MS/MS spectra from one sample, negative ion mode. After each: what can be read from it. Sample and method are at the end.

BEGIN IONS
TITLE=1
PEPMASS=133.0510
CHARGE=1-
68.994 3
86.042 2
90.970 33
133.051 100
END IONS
Ion formula C5H9O4-; adduct and structure open. A better scan would help confirm this. Observed at 22.0 min. CE 35.

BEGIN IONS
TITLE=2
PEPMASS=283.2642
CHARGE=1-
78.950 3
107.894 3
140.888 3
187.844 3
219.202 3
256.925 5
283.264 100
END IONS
Best ion formula, uncertain: C18H35O2-. Observed at 22.5 min. CE 35.

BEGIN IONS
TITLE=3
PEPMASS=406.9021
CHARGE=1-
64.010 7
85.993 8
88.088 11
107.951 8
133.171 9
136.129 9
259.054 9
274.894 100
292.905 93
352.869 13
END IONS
Likely inorganic or metal-containing ion. (p = 0.80). Observed at 21.7 min. CE 35.

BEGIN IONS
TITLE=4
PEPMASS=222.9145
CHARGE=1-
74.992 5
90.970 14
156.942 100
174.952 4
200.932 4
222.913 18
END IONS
Likely inorganic or metal-containing ion. (p = 0.80). Observed at 22.3 min. CE 35.

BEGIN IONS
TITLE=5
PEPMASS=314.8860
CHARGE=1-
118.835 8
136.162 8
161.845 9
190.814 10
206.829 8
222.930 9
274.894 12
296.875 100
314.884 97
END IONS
Likely inorganic or metal-containing ion. A better scan would help confirm this. (p = 0.78). Observed at 22.1 min. CE 35.

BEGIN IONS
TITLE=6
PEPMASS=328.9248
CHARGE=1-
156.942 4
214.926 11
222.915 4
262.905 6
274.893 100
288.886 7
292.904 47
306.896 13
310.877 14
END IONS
Likely inorganic or metal-containing ion. (p = 0.80). Observed at 22.6 min. CE 35.

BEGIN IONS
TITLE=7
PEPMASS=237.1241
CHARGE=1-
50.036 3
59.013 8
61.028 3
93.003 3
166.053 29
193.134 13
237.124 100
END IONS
Best ion formula, uncertain: C12H17N2O3-. A better scan would help confirm this. Observed at 22.4 min. CE 35.

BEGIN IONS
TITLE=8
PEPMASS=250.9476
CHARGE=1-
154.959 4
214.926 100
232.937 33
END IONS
Likely inorganic or metal-containing ion. (p = 0.80). Observed at 21.9 min. CE 35.

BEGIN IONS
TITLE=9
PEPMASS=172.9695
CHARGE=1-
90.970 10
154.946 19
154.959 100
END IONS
Likely inorganic or metal-containing ion. (p = 0.80). Observed at 22.0 min. CE 35.

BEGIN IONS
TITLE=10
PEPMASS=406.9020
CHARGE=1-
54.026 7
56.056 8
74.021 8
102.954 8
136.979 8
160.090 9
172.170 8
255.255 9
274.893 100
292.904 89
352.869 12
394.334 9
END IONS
Likely inorganic or metal-containing ion. (p = 0.80). Observed at 22.4 min. CE 35.

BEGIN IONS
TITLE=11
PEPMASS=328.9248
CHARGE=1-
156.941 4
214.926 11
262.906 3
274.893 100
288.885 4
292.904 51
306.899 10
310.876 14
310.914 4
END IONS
Likely inorganic or metal-containing ion. (p = 0.80). Observed at 22.2 min. CE 35.

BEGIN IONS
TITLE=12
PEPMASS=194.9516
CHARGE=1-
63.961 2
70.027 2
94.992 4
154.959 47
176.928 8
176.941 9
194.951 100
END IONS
Likely inorganic or metal-containing ion. (p = 0.80). Observed at 22.5 min. CE 35.

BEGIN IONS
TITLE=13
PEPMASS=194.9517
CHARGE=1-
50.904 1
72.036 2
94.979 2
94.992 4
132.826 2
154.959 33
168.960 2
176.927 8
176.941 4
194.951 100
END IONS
Likely inorganic or metal-containing ion. (p = 0.80). Observed at 21.6 min. CE 35.

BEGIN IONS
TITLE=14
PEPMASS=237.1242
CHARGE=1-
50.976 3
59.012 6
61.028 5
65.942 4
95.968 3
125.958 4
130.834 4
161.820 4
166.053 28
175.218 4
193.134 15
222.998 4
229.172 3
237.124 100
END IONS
Best ion formula, uncertain: C12H17N2O3-. A better scan would help confirm this. Observed at 22.0 min. CE 35.

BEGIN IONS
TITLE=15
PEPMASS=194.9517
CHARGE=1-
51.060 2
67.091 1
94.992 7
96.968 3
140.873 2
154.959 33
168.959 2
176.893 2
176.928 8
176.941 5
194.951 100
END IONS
Likely inorganic or metal-containing ion. (p = 0.80). Observed at 22.1 min. CE 35.

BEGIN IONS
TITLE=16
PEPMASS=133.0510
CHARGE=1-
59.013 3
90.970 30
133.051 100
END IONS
Ion formula C5H9O4-; adduct and structure open. A better scan would help confirm this. Observed at 22.4 min. CE 35.

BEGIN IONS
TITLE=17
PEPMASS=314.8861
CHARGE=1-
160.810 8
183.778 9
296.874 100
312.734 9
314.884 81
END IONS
Likely inorganic or metal-containing ion. (p = 0.65). Observed at 21.7 min. CE 35.

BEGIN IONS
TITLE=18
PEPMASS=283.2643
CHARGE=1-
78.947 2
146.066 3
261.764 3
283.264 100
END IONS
Best ion formula, uncertain: C18H35O2-. Observed at 21.7 min. CE 35.

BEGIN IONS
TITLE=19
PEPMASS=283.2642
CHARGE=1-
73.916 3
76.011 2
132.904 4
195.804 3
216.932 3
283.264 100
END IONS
Best ion formula, uncertain: C18H35O2-. Observed at 22.1 min. CE 35.

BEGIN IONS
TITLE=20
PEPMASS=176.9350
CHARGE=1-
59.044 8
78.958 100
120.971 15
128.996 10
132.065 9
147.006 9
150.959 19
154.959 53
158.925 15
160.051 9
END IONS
Likely inorganic or metal-containing ion. (p = 0.80) The spectrum may be mixed. Observed at 21.8 min. CE 35.

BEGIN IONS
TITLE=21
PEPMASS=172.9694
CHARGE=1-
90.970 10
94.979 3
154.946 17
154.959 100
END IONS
Likely inorganic or metal-containing ion. (p = 0.80). Observed at 22.4 min. CE 35.

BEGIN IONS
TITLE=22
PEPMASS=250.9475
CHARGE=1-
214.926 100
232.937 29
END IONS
Likely inorganic or metal-containing ion. (p = 0.80). Observed at 22.3 min. CE 35.

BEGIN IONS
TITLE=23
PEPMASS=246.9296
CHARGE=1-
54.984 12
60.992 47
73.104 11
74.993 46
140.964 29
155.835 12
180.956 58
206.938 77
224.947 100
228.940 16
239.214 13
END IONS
Likely inorganic or metal-containing ion. (p = 0.80). Observed at 21.6 min. CE 35.

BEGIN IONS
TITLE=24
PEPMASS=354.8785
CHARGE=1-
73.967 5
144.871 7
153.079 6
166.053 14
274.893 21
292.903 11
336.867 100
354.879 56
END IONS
Likely inorganic or metal-containing ion. (p = 0.80). Observed at 21.9 min. CE 35.

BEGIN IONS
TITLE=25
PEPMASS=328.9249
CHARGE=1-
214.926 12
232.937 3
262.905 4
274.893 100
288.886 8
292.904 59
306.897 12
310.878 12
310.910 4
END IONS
Likely inorganic or metal-containing ion. (p = 0.80). Observed at 21.8 min. CE 35.

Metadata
Organism or sample type: Mus musculus
MS platform: Thermo Q Exactive Orbitrap
Study design: Atlas of mouse fetal tissue metabolism from mid to late gestation in normal and diabetic (Akita) pregnancy, using 13C-glucose infusion of dams. Fetal brain and heart and maternal serum were compared across embryonic days and maternal genotype.
Time: embryonic day 12
Genotype: Akita diabetic dam
Treatment: 13C-glucose infusion of dam for 3 hours
Material: fetal heart
Health: diabetic pregnancy (hyperglycemic)
Data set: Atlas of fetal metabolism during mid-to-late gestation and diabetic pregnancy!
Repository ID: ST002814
